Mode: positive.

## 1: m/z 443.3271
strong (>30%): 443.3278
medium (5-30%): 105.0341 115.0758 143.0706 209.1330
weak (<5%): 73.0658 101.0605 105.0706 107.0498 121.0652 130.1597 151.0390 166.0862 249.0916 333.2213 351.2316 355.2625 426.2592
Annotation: Small ions: 130.1597 C8H20N+, 121.0652 C8H9O+, 115.0758 C6H11O2+, 107.0498 C7H7O+, 105.0706 C8H9+, 101.0605 C5H9O2+, 73.0658 C4H9O+. Tentative formulas, best first: C27H43N2O3+ 0.45. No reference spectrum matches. tR 7.6 min.

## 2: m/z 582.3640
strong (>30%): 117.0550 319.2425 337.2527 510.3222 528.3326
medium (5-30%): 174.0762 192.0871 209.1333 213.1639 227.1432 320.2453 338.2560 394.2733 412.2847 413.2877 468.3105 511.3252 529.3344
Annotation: Tentative composition C31H52NO9+. Estimated probability 0.67. tR 7.8 min.
Assigned peaks: 528.3326 C31H46NO6+ loss of 3 H2O; 510.3222 C31H44NO5+ loss of H8O4; 412.2847 C23H40O6+•; 394.2733 C23H38O5+•; 319.2425 C24H31+; 227.1432 C16H19O+; 213.1639 C16H21+; 209.1333 C16H17+; 192.0871 C7H14NO5+; 174.0762 C7H12NO4+; 117.0550 C5H9O3+

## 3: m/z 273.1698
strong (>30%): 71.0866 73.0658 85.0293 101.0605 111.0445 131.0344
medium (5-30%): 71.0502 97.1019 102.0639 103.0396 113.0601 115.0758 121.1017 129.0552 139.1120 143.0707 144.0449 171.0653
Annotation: Tentative composition C14H25O5+. Estimated probability 0.53. tR 7.8 min.
Assigned peaks: 171.0653 C8H11O4+ loss of C6H14O; 139.1120 C9H15O+ loss of C5H10O4; 131.0344 C5H7O4+ loss of C9H18O; 129.0552 C6H9O3+ loss of C8H16O2; 121.1017 C9H13+ loss of C5H12O5; 115.0758 C6H11O2+ loss of C8H14O3; 113.0601 C6H9O2+ loss of C8H16O3; 111.0445 C6H7O2+ loss of C8H18O3; 103.0396 C4H7O3+ loss of C10H18O2; 101.0605 C5H9O2+ loss of C9H16O3; 97.1019 C7H13+ loss of C7H12O5; 85.0293 C4H5O2+ loss of C10H20O3; 73.0658 C4H9O+; 71.0866 C5H11+; 71.0502 C4H7O+

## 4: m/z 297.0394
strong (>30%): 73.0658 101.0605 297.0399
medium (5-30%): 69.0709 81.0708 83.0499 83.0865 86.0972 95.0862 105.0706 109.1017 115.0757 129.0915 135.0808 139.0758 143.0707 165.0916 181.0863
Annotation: Small ions: 129.0915 C7H13O2+, 115.0757 C6H11O2+, 101.0605 C5H9O2+, 95.0862 C7H11+, 86.0972 C5H12N+, 83.0865 C6H11+, 83.0499 C5H7O+, 81.0708 C6H9+. No confident formula. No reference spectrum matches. tR 7.7 min.

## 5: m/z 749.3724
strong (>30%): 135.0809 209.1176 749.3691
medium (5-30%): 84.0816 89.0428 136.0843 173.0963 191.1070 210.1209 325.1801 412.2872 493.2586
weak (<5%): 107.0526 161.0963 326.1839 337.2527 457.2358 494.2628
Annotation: Small ions: 135.0809 C9H11O+, 84.0816 C5H10N+. No confident formula. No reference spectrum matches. tR 7.9 min.

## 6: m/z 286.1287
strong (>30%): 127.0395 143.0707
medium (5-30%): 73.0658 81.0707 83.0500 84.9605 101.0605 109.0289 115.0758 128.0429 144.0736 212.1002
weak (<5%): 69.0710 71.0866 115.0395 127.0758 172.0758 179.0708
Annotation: Ion C13H20NO6+, likely [M+NH4]+ of C13H16O6; structure open. Estimated probability 0.88. tR 7.6 min.
Assigned peaks: 179.0708 C10H11O3+ loss of C3H9NO3; 127.0395 C6H7O3+ loss of C7H13NO3; 115.0758 C6H11O2+ loss of C7H9NO4; 109.0289 C6H5O2+ loss of C7H15NO4; 101.0605 C5H9O2+ loss of C8H11NO4; 83.0500 C5H7O+; 81.0707 C6H9+; 73.0658 C4H9O+; 71.0866 C5H11+

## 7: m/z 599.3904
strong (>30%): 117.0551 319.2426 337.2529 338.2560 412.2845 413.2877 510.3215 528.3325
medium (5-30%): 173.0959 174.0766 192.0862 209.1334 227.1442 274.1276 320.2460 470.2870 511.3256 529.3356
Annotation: Small ions: 117.0551 C5H9O3+. No confident formula. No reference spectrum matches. tR 7.8 min.

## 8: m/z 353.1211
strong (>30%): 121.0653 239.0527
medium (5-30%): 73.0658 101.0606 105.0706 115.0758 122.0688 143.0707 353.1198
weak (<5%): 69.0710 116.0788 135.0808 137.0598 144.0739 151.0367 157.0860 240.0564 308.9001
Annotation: Small ions: 121.0653 C8H9O+, 115.0758 C6H11O2+, 105.0706 C8H9+, 101.0606 C5H9O2+. Tentative formulas, best first: C15H22NaO8+ 0.10. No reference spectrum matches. tR 7.7 min.

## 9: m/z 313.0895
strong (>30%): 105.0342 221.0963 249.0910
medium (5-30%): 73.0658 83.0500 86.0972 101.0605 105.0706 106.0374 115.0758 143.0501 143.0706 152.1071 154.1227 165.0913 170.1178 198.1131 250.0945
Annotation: Small ions: 115.0758 C6H11O2+, 105.0706 C8H9+, 101.0605 C5H9O2+, 86.0972 C5H12N+, 83.0500 C5H7O+. No confident formula. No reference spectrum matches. tR 7.6 min.

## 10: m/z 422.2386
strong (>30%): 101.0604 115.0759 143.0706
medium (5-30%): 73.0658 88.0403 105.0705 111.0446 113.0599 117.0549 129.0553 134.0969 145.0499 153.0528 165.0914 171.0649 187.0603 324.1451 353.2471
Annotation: Tentative formulas, best first: C19H36NO9+ 0.53. Assuming C19H36NO9+: fragment formulas: 324.1451 C16H22NO6+, 187.0603 C8H11O5+, 171.0649 C8H11O4+, 165.0914 C10H13O2+, 145.0499 C6H9O4+, 129.0553 C6H9O3+, 117.0549 C5H9O3+, 115.0759 C6H11O2+, 113.0599 C6H9O2+, 111.0446 C6H7O2+, 105.0705 C8H9+, 101.0604 C5H9O2+, 73.0658 C4H9O+. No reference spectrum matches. tR 7.6 min.

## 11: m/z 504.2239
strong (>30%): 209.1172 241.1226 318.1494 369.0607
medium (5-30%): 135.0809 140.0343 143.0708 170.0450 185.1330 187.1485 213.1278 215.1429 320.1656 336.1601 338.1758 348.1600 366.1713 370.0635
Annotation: Small ions: 140.0343 C6H6NO3+, 135.0809 C9H11O+. No confident formula. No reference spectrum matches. tR 7.6 min.

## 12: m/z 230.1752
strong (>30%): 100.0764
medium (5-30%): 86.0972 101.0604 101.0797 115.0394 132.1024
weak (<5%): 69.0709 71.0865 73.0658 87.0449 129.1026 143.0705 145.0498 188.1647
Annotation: Ion C12H24NO3+, likely [M+H]+ of C12H23NO3; structure open. Estimated probability 0.90. tR 7.8 min.
Assigned peaks: 188.1647 C10H22NO2+ loss of C2H2O; 132.1024 C6H14NO2+ loss of C6H10O; 115.0394 C5H7O3+ loss of C7H17N; 101.0604 C5H9O2+ loss of C7H15NO; 100.0764 C5H10NO+ loss of C7H14O2; 87.0449 C4H7O2+ loss of C8H17NO; 86.0972 C5H12N+ loss of C7H12O3

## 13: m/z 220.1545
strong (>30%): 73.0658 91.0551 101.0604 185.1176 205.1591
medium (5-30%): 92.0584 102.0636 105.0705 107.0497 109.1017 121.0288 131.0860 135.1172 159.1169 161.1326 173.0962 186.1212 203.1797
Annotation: Precursor loses H2O + NH3 to 185.1176. Small ions: 101.0604 C5H9O2+. No confident formula. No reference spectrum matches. tR 7.9 min.

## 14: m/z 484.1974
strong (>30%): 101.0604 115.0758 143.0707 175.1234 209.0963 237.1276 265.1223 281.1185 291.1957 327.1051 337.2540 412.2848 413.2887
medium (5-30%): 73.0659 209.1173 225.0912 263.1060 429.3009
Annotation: Precursor loses C8H13NO5 to 281.1185. Small ions: 115.0758 C6H11O2+, 101.0604 C5H9O2+. No confident formula. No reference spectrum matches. tR 7.7 min.

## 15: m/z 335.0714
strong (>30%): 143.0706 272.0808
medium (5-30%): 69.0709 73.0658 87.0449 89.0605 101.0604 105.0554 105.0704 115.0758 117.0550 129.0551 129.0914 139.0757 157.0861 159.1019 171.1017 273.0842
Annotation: Small ions: 129.0914 C7H13O2+, 129.0551 C6H9O3+, 117.0550 C5H9O3+, 115.0758 C6H11O2+, 105.0704 C8H9+, 105.0554 C4H9O3+, 101.0604 C5H9O2+, 89.0605 C4H9O2+, 87.0449 C4H7O2+. Tentative formulas, best first: C13H20O6PS+ 0.22. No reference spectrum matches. tR 7.6 min.

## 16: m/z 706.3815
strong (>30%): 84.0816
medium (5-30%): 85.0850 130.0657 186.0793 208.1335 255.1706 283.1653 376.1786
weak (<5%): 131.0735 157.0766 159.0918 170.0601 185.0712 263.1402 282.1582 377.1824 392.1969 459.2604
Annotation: Small ions: 130.0657 C9H8N+, 84.0816 C5H10N+. No confident formula. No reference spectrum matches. tR 7.6 min.

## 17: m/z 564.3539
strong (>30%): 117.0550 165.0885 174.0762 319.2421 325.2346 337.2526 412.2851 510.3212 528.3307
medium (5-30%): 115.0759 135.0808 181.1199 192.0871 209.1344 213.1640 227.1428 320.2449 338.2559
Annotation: Small ions: 135.0808 C9H11O+, 117.0550 C5H9O3+, 115.0759 C6H11O2+. No confident formula. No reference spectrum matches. tR 7.8 min.

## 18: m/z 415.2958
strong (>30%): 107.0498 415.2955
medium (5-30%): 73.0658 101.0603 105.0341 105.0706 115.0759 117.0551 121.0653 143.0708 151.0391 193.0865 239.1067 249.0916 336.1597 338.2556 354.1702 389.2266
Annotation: Small ions: 121.0653 C8H9O+, 117.0551 C5H9O3+, 115.0759 C6H11O2+, 107.0498 C7H7O+, 105.0706 C8H9+, 101.0603 C5H9O2+. Tentative formulas, best first: C25H39N2O3+ 0.23. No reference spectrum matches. tR 7.7 min.

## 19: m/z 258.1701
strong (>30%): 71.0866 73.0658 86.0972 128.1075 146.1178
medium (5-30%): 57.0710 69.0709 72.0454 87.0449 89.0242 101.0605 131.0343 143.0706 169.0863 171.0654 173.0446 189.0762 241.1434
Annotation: Tentative composition C13H24NO4+. This spectrum alone may not be enough to confirm it. Estimated probability 0.58. tR 7.6 min.
Assigned peaks: 241.1434 C13H21O4+ loss of NH3; 171.0654 C8H11O4+ loss of C5H13N; 169.0863 C9H13O3+ loss of C4H11NO; 131.0343 C5H7O4+ loss of C8H17N; 101.0605 C5H9O2+ loss of C8H15NO2; 89.0242 C3H5O3+ loss of C10H19NO; 87.0449 C4H7O2+ loss of C9H17NO2; 73.0658 C4H9O+ loss of C9H15NO3; 71.0866 C5H11+ loss of C8H13NO4; 69.0709 C5H9+ loss of C8H15NO4; 57.0710 C4H9+

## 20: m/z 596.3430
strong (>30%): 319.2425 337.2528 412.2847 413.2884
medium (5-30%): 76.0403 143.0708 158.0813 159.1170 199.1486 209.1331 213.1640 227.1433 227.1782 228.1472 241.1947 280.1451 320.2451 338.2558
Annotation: Small ions: 159.1170 C12H15+. No confident formula. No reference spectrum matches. tR 7.6 min.

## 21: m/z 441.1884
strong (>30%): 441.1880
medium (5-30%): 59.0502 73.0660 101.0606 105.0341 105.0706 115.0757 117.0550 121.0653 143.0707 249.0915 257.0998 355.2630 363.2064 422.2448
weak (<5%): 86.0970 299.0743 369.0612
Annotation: Small ions: 121.0653 C8H9O+, 117.0550 C5H9O3+, 115.0757 C6H11O2+, 105.0706 C8H9+, 101.0606 C5H9O2+, 86.0970 C5H12N+. No confident formula. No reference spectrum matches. tR 7.7 min.

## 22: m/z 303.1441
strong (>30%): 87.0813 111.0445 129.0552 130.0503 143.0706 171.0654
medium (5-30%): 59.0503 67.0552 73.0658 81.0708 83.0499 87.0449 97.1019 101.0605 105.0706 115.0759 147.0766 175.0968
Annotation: Ion C14H23O7+, likely [M+H]+ of C14H22O7; structure open. Another ion of the same compound would help confirm this. Estimated probability 0.75. tR 7.8 min.
Assigned peaks: 175.0968 C8H15O4+ loss of C6H8O3; 171.0654 C8H11O4+ loss of C6H12O3; 129.0552 C6H9O3+ loss of C8H14O4; 115.0759 C6H11O2+ loss of C8H12O5; 111.0445 C6H7O2+ loss of C8H16O5; 105.0706 C8H9+ loss of C6H14O7; 101.0605 C5H9O2+; 97.1019 C7H13+; 87.0813 C5H11O+; 87.0449 C4H7O2+; 83.0499 C5H7O+; 81.0708 C6H9+; 73.0658 C4H9O+; 67.0552 C5H7+; 59.0503 C3H7O+

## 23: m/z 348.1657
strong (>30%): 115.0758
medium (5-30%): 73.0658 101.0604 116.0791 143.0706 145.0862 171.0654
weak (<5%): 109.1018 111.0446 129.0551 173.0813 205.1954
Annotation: Tentative composition C15H26NO8+. Estimated probability 0.53. tR 7.6 min.
Assigned peaks: 171.0654 C8H11O4+ loss of C7H15NO4; 145.0862 C7H13O3+; 115.0758 C6H11O2+; 101.0604 C5H9O2+; 73.0658 C4H9O+

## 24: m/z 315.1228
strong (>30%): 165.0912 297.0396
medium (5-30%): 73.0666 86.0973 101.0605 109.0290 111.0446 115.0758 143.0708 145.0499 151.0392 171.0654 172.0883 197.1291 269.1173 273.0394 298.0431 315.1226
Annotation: Small ions: 115.0758 C6H11O2+, 111.0446 C6H7O2+, 109.0290 C6H5O2+, 101.0605 C5H9O2+, 86.0973 C5H12N+. No confident formula. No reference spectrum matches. tR 7.9 min.

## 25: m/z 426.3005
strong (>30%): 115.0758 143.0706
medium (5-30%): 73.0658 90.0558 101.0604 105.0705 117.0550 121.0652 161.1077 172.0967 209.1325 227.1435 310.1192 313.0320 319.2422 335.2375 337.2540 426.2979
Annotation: Ion C27H40NO3+, likely [M+H-2H2O]+ of C27H43NO5; structure open. Likely class: Steroids and steroid derivatives. Estimated probability 0.77. tR 7.8 min.
Assigned peaks: 426.2979 C27H40NO3+ precursor; 337.2540 C24H33O+ loss of C3H7NO2; 335.2375 C24H31O+ loss of C3H9NO2; 319.2422 C24H31+ loss of C3H9NO3; 227.1435 C16H19O+ loss of C11H21NO2; 209.1325 C16H17+; 172.0967 C8H14NO3+; 121.0652 C8H9O+; 117.0550 C5H9O3+; 115.0758 C6H11O2+; 105.0705 C8H9+; 101.0604 C5H9O2+; 90.0558 C3H8NO2+; 73.0658 C4H9O+

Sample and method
Organism or sample type: Fusarium fujikuroi
MS platform: Q Exactive
Sample: material: culture extract; medium: high-nitrogen ICI medium (60 mM NH4NO3); treatment: conditioned medium of R. solanacearum GMI1000 (ralsolamycin producer)
Dataset: Fusarium
